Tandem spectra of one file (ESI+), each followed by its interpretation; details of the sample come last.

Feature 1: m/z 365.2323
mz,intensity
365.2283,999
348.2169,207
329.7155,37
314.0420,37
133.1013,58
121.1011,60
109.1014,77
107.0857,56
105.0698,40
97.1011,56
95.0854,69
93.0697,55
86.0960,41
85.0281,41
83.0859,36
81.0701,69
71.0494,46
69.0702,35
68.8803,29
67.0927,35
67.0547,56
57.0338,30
Fragments with one fitting formula: 133.1013 C10H13+, 109.1014 C8H13+, 107.0857 C8H11+, 105.0698 C8H9+, 97.1011 C7H13+, 95.0854 C7H11+, 93.0697 C7H9+, 86.0960 C5H12N+, 85.0281 C4H5O2+, 83.0859 C6H11+, 81.0701 C6H9+, 69.0702 C5H9+, 67.0547 C5H7+, 57.0338 C3H5O+. Formula: undetermined. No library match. Observed at 274 s.

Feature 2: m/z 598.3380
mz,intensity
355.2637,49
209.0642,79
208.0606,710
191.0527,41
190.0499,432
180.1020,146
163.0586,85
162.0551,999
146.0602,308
Tentative formulas, best first: C31H52NO8S+ (97% of fragment height). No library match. Observed at 271 s.

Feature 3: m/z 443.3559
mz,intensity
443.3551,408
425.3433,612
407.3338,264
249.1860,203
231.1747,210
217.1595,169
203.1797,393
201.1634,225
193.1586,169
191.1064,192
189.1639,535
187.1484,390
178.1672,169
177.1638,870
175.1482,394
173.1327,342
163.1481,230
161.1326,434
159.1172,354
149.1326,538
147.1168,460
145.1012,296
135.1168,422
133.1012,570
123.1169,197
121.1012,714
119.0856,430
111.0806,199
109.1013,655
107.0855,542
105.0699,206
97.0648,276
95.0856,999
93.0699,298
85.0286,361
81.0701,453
Losses from the precursor: 2 H2O to 407.3338. Fragments with one fitting formula: 173.1327 C13H17+, 163.1481 C12H19+, 161.1326 C12H17+, 159.1172 C12H15+, 149.1326 C11H17+, 147.1168 C11H15+, 145.1012 C11H13+, 135.1168 C10H15+, 133.1012 C10H13+, 123.1169 C9H15+, 119.0856 C9H11+, 109.1013 C8H13+, 107.0855 C8H11+, 105.0699 C8H9+, 95.0856 C7H11+, 93.0699 C7H9+, 85.0286 C4H5O2+, 81.0701 C6H9+. Tentative formulas, best first: C26H51O3S+ (100% of fragment height). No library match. Observed at 296 s.

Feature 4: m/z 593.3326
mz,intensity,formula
593.3391,38,C33H45N4O6+ precursor
468.2491,39,
344.1720,51,
304.1734,111,
303.1697,439,C17H23N2O3+
302.1576,35,
301.1048,42,
181.1055,141,
180.1020,999,C10H14NO2+
124.0756,86,C7H10NO+
95.0857,34,
[M+H]+ of C33H44N4O6; best candidate, uncertain: Urobilinogen, CCC1=C(C)C(Cc2[nH]c(Cc3[nH]c(CC4NC(=O)C(C)=C4CC)c(C)c3CCC(=O)O)c(CCC(=O)O)c2C)NC1=O. Class: Tetrapyrroles and derivatives. Observed at 266 s.
Candidates for C33H44N4O6 [M+H]+, with the chance of each: Urobilinogen, CCC1=C(C)C(Cc2[nH]c(Cc3[nH]c(CC4NC(=O)C(C)=C4CC)c(C)c3CCC(=O)O)c(CCC(=O)O)c2C)NC1=O (0.63); CCC1=C(C)C(Cc2[nH]c(Cc3[nH]c(CC4NC(=O)C(CC)=C4C)c(C)c3CCC(=O)O)c(CCC(=O)O)c2C)NC1=O (0.06); not listed (0.31)

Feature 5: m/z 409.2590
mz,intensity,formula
409.2577,999,C23H37O6+ precursor
374.2775,90,
373.2747,213,
364.3190,48,
362.3045,94,
356.2669,102,
355.2637,241,
328.2714,53,
327.2678,283,
309.2559,96,
299.1465,55,
277.2168,94,C18H29O2+
215.1796,142,C16H23+
201.1646,51,C15H21+
187.1487,49,C14H19+
173.1327,45,C13H17+
161.1325,96,C12H17+
159.1170,141,C12H15+
151.1121,44,C10H15O+
149.1328,43,C11H17+
147.1168,88,C11H15+
145.1013,83,C11H13+
135.1169,132,C10H15+
133.1010,84,C10H13+
125.0959,93,C8H13O+
121.1012,120,
119.0855,96,C9H11+
109.1015,181,C8H13+
107.0855,138,C8H11+
105.0699,48,C8H9+
99.0805,45,C6H11O+
95.0855,205,C7H11+
93.0698,110,C7H9+
81.0703,206,C6H9+
69.0702,111,C5H9+
67.0546,110,C5H7+
Best ion formula, uncertain: C23H37O6+. This scan alone may not settle the call. Observed at 265 s.

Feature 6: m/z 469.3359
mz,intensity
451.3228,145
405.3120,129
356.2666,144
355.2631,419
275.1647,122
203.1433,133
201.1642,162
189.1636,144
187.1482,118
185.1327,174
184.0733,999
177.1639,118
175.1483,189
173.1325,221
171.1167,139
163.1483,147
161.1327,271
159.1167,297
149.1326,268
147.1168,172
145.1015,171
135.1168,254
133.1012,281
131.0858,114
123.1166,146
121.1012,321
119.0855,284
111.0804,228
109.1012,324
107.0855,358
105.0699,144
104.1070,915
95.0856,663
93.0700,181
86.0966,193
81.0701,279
Fragments with one fitting formula: 173.1325 C13H17+, 171.1167 C13H15+, 163.1483 C12H19+, 161.1327 C12H17+, 159.1167 C12H15+, 149.1326 C11H17+, 147.1168 C11H15+, 145.1015 C11H13+, 135.1168 C10H15+, 133.1012 C10H13+, 131.0858 C10H11+, 123.1166 C9H15+, 119.0855 C9H11+, 109.1012 C8H13+, 107.0855 C8H11+, 105.0699 C8H9+, 104.1070 C5H14NO+, 95.0856 C7H11+, 93.0700 C7H9+, 86.0966 C5H12N+, 81.0701 C6H9+. Formula: undetermined. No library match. Observed at 292 s.

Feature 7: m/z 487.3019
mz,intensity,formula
469.2942,538,C29H41O5+
423.2877,504,C28H39O3+
405.2747,283,
245.1542,285,C16H21O2+
233.1535,379,C15H21O2+
231.1384,262,C15H19O2+
201.1639,338,C15H21+
199.1477,766,C15H19+
191.1428,248,C13H19O+
189.1639,252,C14H21+
189.1272,310,C13H17O+
187.1481,979,C14H19+
185.1324,584,C14H17+
183.1163,309,C14H15+
175.1479,416,C13H19+
173.1325,911,C13H17+
171.1169,505,C13H15+
163.1477,250,C12H19+
161.1324,999,C12H17+
159.1168,741,C12H15+
157.1013,402,C12H13+
149.1324,422,C11H17+
147.1169,550,C11H15+
145.1012,743,C11H13+
135.1166,341,C10H15+
133.1011,657,C10H13+
131.0853,238,C10H11+
123.0805,280,C8H11O+
121.1012,635,
119.0855,715,C9H11+
109.1012,574,C8H13+
107.0854,718,C8H11+
105.0698,395,C8H9+
95.0854,707,C7H11+
93.0698,412,C7H9+
81.0700,470,C6H9+
Best ion formula, uncertain: C29H43O6+. This scan alone may not settle the call. Observed at 248 s.

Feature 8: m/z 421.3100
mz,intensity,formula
421.3071,128,C29H41O2+ precursor
404.2989,312,
403.2953,999,
361.2857,63,
344.2586,176,
273.1848,187,C18H25O2+
201.1632,61,C15H21+
175.1122,63,C12H15O+
175.0759,238,C11H11O2+
173.1322,155,C13H17+
171.1164,61,C13H15+
163.0756,148,C10H11O2+
161.0957,149,C11H13O+
159.1168,180,C12H15+
157.1007,151,C12H13+
151.0757,60,C9H11O2+
147.1167,73,C11H15+
147.0808,228,C10H11O+
145.1012,72,C11H13+
135.0800,62,C9H11O+
133.1011,164,C10H13+
131.1180,202,
131.0855,125,C10H11+
129.0698,133,C10H9+
126.0220,115,
121.1012,68,
119.0856,177,C9H11+
114.0914,362,
109.1012,225,C8H13+
107.0856,163,C8H11+
95.0857,213,C7H11+
93.0699,68,C7H9+
81.0701,297,C6H9+
72.0811,143,
69.0702,124,C5H9+
67.0546,246,C5H7+
Best ion formula, uncertain: C29H41O2+. This scan alone may not settle the call. Observed at 276 s.

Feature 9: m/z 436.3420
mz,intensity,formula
436.3427,459,C26H46NO4+ precursor
391.2832,407,C24H39O4+
374.2768,232,
373.2737,999,C24H37O3+
356.2664,191,
355.2641,663,C24H35O2+
337.2522,209,C24H33O+
310.2610,236,
309.2570,833,C23H33+
215.1790,176,C16H23+
201.1640,229,C15H21+
199.1477,183,C15H19+
187.1481,190,C14H19+
175.1483,222,C13H19+
173.1330,188,C13H17+
165.0916,442,C10H13O2+
161.1324,253,C12H17+
159.1174,232,C12H15+
157.1020,146,C12H13+
149.1327,262,C11H17+
147.1170,321,C11H15+
145.1015,450,C11H13+
135.1168,188,C10H15+
133.1012,324,C10H13+
131.0856,211,C10H11+
121.1010,260,
119.0858,401,C9H11+
109.1010,343,C8H13+
107.0856,308,C8H11+
105.0699,202,C8H9+
95.0856,418,C7H11+
93.0699,270,C7H9+
83.0857,174,C6H11+
81.0701,397,C6H9+
71.0858,102,C5H11+
69.0702,216,C5H9+
Ion C26H46NO4+, likely [M+NH4]+ of C26H42O4; structure open. Class: Steroids and steroid derivatives. Observed at 284 s.
Candidates for C26H42O4 [M+NH4]+, with the chance of each: CCOC(=O)CCC(C)C1CCC2C3CCC4CC(O)CCC4(C)C3CC(=O)C12C (in silico) (0.13); COC(=O)CCC(C)C1CCC2C3CCC4CC(OC)CCC4(C)C3CC(=O)C12C (0.06); not listed (0.81)

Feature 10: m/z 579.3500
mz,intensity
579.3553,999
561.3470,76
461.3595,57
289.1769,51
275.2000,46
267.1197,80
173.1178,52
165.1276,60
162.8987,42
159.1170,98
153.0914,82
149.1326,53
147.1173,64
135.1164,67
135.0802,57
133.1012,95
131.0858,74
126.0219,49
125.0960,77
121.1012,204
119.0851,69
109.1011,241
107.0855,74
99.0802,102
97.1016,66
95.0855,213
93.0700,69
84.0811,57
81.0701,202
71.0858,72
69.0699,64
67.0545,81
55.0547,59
Fragments with one fitting formula: 173.1178 C9H17O3+, 159.1170 C12H15+, 149.1326 C11H17+, 147.1173 C11H15+, 135.1164 C10H15+, 133.1012 C10H13+, 131.0858 C10H11+, 119.0851 C9H11+, 109.1011 C8H13+, 107.0855 C8H11+, 97.1016 C7H13+, 95.0855 C7H11+, 93.0700 C7H9+, 84.0811 C5H10N+, 81.0701 C6H9+, 71.0858 C5H11+, 69.0699 C5H9+, 67.0545 C5H7+, 55.0547 C4H7+. Formula: undetermined. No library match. Observed at 282 s.

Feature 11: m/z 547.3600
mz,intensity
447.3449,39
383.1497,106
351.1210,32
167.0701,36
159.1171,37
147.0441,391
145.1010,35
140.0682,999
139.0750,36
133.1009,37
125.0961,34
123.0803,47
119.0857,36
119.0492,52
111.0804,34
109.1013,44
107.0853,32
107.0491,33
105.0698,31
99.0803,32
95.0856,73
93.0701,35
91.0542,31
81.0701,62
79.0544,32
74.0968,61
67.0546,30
Best ion formula, uncertain: C32H51O7+. This scan alone may not settle the call. Some main peaks are unassigned, so the spectrum may be mixed. Observed at 243 s.

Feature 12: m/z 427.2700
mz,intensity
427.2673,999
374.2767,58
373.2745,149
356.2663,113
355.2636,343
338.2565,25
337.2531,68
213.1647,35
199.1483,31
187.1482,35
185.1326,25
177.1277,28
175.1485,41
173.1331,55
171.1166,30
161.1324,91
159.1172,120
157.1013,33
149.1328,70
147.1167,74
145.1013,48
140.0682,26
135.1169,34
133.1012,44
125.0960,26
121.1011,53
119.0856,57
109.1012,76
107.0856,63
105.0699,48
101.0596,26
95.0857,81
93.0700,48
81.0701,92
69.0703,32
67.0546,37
Fragments with one fitting formula: 173.1331 C13H17+, 171.1166 C13H15+, 161.1324 C12H17+, 159.1172 C12H15+, 157.1013 C12H13+, 149.1328 C11H17+, 147.1167 C11H15+, 145.1013 C11H13+, 135.1169 C10H15+, 133.1012 C10H13+, 119.0856 C9H11+, 109.1012 C8H13+, 107.0856 C8H11+, 105.0699 C8H9+, 95.0857 C7H11+, 93.0700 C7H9+, 81.0701 C6H9+, 69.0703 C5H9+, 67.0546 C5H7+. Tentative formulas, best first: C24H35N4O3+ (90% of fragment height). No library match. Observed at 237 s.

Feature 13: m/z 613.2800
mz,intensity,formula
577.4557,79,
566.2868,71,
546.2993,72,
498.2888,248,C23H48NO6S2+
480.2770,306,
463.2698,468,
462.2674,999,C22H40NO9+
371.2539,87,
370.2145,77,
338.2580,93,
337.2528,541,
319.2416,99,
227.1792,112,C17H23+
221.1529,79,C14H21O2+
213.1635,85,C16H21+
209.1324,272,
208.0622,450,C13H8N2O+•
190.0504,78,C10H8NO3+
177.0557,109,C10H9O3+
162.0549,334,C9H8NO2+
161.1325,79,C12H17+
147.1176,79,C11H15+
145.1011,103,C11H13+
140.0680,121,
131.0854,98,C10H11+
126.0219,550,C2H8NO3S+
109.1014,96,C8H13+
107.0853,108,C8H11+
105.0701,90,C8H9+
99.0805,121,C6H11O+
95.0855,301,C7H11+
93.0698,126,C7H9+
81.0701,291,C6H9+
71.0858,87,C5H11+
69.0701,76,C5H9+
67.0545,76,C5H7+
[M+NH4]+ of C26H45NO10S2; a weak lead is 3-Sulfocholyltaurine, CC(CCC(=O)NCCS(=O)(=O)O)C1CCC2C3C(O)CC4CC(OS(=O)(=O)O)CCC4(C)C3CC(O)C12C or something close to it. Class: Steroids and steroid derivatives. Observed at 279 s.
Candidates for C26H45NO10S2 [M+NH4]+, with the chance of each: 3-Sulfocholyltaurine, CC(CCC(=O)NCCS(=O)(=O)O)C1CCC2C3C(O)CC4CC(OS(=O)(=O)O)CCC4(C)C3CC(O)C12C (0.10); CC(CCC(=O)NCCS(=O)(=O)O)C1CCC2C3C(OS(=O)(=O)O)CC4CC(O)CCC4(C)C3CC(O)C12C (0.03); not listed (0.87)

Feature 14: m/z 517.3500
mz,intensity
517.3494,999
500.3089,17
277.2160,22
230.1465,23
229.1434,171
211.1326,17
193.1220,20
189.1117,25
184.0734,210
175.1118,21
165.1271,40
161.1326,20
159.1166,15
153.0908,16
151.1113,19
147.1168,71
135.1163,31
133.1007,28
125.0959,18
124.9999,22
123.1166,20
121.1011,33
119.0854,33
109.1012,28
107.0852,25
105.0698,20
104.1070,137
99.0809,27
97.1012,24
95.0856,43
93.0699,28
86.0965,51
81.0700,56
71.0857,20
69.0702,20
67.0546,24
Fragments with one fitting formula: 161.1326 C12H17+, 159.1166 C12H15+, 147.1168 C11H15+, 135.1163 C10H15+, 133.1007 C10H13+, 123.1166 C9H15+, 119.0854 C9H11+, 109.1012 C8H13+, 107.0852 C8H11+, 105.0698 C8H9+, 104.1070 C5H14NO+, 99.0809 C6H11O+, 97.1012 C7H13+, 95.0856 C7H11+, 93.0699 C7H9+, 86.0965 C5H12N+, 81.0700 C6H9+, 71.0857 C5H11+, 69.0702 C5H9+, 67.0546 C5H7+. Formula: undetermined. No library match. Observed at 293 s.

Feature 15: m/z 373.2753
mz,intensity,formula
373.2761,165,C24H37O3+ precursor
356.2664,309,
355.2635,999,C24H35O2+
338.2533,136,
337.2569,386,
319.2433,96,C24H31+
279.2082,49,
228.0483,166,
227.1789,54,C17H23+
215.1417,47,C15H19O+
213.1645,112,C16H21+
199.1484,99,C15H19+
185.1323,144,C14H17+
177.1271,48,C12H17O+
173.1327,131,C13H17+
161.1327,67,C12H17+
159.1171,328,C12H15+
151.1116,105,C10H15O+
147.1166,126,C11H15+
145.1009,197,C11H13+
135.1168,104,C10H15+
133.1011,193,C10H13+
121.1011,198,
119.0856,120,C9H11+
109.1013,151,C8H13+
107.0857,204,C8H11+
105.0697,97,C8H9+
98.9842,186,
97.0648,163,C6H9O+
95.0855,170,C7H11+
93.0699,141,C7H9+
83.0856,51,C6H11+
81.0700,209,C6H9+
67.0546,65,C5H7+
59.0609,616,
55.0547,46,C4H7+
Best ion formula, uncertain: C24H37O3+. Class: Steroids and steroid derivatives. Observed at 277 s.

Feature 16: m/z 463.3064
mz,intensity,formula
463.3084,120,C27H43O6+ precursor
290.2195,82,
289.2159,308,C19H29O2+
272.2087,202,
271.2054,999,C19H27O+
270.1933,42,
254.1984,105,
253.1949,496,C19H25+
211.1485,50,C16H19+
185.1327,43,C14H17+
171.1170,61,C13H15+
161.1327,37,
159.1170,60,C12H15+
157.1015,37,
147.1168,62,C11H15+
145.1013,40,C11H13+
135.1167,32,
127.0389,31,
121.1011,50,
109.1014,35,
107.0856,42,C8H11+
99.0441,75,C5H7O2+
95.0855,48,C7H11+
93.0698,33,
81.0701,34,
Best ion formula, uncertain: C27H43O6+. This scan alone may not settle the call. Observed at 266 s.

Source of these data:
Source: Mus musculus
Mass spectrometer: Q Exactive
Preparation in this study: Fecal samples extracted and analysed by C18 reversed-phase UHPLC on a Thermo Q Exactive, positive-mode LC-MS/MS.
This injection: treatment: sleep disruption; strain: C57BL/6N; latitude and longitude as deposited: 42.06 N, 87.67 W; time: before sleep disruption; material: feces; medium: regular chow diet; method: C18 RP UHPLC, Q Exactive, positive mode
Title: ONR MouseStudy
